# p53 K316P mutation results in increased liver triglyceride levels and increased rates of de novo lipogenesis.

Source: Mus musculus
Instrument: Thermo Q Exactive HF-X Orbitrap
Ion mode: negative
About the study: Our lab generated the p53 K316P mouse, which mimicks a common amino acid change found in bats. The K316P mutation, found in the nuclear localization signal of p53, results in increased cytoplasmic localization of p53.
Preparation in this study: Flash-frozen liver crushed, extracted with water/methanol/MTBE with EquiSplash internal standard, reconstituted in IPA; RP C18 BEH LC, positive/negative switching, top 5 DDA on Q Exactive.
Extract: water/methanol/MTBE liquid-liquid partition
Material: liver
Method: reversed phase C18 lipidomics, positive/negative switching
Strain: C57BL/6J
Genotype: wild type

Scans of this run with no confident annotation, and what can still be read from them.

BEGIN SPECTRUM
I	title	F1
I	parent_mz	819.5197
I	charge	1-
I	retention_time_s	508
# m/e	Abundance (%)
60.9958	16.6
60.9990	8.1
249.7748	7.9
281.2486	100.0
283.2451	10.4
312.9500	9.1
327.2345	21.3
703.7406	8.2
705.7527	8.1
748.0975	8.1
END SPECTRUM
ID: C46H76O10P-; most likely C46H77O10P as [M-H]-. No structure assigned. Class: Glycerophospholipids. A better scan would help confirm this.
Annotated peaks: 281.2486 C18H33O2-; 283.2451 C21H31-; 327.2345 C22H31O2-

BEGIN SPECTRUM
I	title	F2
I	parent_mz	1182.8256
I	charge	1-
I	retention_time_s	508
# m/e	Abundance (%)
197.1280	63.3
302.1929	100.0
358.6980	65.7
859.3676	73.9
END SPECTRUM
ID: Ion formula probably C62H108N11O11-. This ion alone may not settle the call.

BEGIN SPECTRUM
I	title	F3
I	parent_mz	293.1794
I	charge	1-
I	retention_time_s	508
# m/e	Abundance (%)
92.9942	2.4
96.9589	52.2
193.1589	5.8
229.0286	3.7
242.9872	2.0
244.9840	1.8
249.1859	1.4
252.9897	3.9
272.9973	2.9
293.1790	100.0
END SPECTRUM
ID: C14H29O4S-; most likely C14H30O4S as [M-H]-. No structure assigned.

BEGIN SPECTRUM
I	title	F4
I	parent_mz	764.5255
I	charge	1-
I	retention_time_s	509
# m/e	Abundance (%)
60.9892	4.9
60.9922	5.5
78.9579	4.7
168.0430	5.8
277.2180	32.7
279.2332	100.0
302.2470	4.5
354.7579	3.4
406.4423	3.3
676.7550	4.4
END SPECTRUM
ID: C43H75NO8P-; most likely C43H76NO8P as [M-H]-. No structure assigned. Class: Glycerophospholipids.
Annotated peaks: 168.0430 C4H11NO4P-; 277.2180 C18H29O2-; 279.2332 C18H31O2-
Candidates for C43H76NO8P [M-H]-, with the chance of each: CCC=CCC=CCC=CCCCCCCCC(=O)OCC(COP(=O)(O)OCCN(C)C)OC(=O)CCCCCCCC=CCC=CCCCCC, p=30%; not listed, p=70%

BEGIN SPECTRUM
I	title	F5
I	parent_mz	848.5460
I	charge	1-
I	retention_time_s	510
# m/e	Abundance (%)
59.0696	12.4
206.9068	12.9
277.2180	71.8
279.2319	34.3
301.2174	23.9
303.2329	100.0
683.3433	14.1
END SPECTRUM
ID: C47H79NO10P-; most likely C46H78NO8P as [M+HCOO]-. No structure assigned.
Annotated peaks: 277.2180 C18H29O2-; 301.2174 C20H29O2-; 303.2329 C20H31O2-

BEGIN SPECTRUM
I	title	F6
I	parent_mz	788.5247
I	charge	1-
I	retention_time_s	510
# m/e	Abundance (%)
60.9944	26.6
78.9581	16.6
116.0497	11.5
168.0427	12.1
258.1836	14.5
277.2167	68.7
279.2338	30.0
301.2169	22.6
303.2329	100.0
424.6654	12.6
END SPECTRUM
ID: C45H75NO8P-; most likely C45H76NO8P as [M-H]-. No structure assigned.

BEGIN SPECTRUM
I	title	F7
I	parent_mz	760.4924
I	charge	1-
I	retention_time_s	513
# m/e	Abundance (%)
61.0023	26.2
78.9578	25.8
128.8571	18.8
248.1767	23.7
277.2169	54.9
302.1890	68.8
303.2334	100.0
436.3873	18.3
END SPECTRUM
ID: Probably PE 36:4, C41H74NO8P, as [M+Na-2H]-. This ion alone may not settle the call.
Annotated peaks: 277.2169 C16H30NaO2-; 303.2334 C20H31O2-

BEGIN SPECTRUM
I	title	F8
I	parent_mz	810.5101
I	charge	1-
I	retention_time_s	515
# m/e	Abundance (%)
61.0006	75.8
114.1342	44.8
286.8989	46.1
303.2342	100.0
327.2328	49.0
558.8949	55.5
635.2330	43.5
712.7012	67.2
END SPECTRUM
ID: Ion formula probably C47H73NO8P-. A better scan would help confirm this. Some main peaks are unassigned, so the spectrum may be mixed.
